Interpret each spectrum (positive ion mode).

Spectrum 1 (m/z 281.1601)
msms = {69.036: 12, 91.055: (7, "C7H7+"), 107.086: (27, "C8H11+"), 129.056: (8, "C6H9O3+"), 135.081: (79, "C9H11O+"), 147.066: (12, "C7H7N4+"), 163.061: (8, "C7H7N4O+"), 181.072: (86, "C7H9N4O2+"), 193.072: (88, "C8H9N4O2+"), 263.151: (100, "C13H19N4O2+")}
Result: [M+H]+ of C13H20N4O3; best candidate, uncertain: Lisofylline, CC(O)CCCCn1c(=O)c2c(ncn2C)n(C)c1=O. Estimated probability 0.64. RT 0.4 min.
Candidates for C13H20N4O3 [M+H]+, with the chance of each: Lisofylline, CC(O)CCCCn1c(=O)c2c(ncn2C)n(C)c1=O: 0.64; other: 0.36

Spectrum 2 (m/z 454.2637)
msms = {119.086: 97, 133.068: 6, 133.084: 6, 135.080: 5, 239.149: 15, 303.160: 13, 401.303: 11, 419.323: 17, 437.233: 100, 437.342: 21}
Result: Low-mass fragments fit 119.086 C9H11+. RT 0.8 min.

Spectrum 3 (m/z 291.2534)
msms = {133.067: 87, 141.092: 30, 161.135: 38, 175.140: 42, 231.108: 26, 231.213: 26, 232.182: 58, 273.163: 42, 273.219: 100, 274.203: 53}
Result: No annotation. RT 1.2 min.

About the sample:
Sample origin: Homo sapiens
This injection: treatment: peak exercise; clinical group: scleroderma, high risk, borderline pulmonary pressures; method: reversed-phase LC-MS, positive mode, QTOF; material: plasma
Data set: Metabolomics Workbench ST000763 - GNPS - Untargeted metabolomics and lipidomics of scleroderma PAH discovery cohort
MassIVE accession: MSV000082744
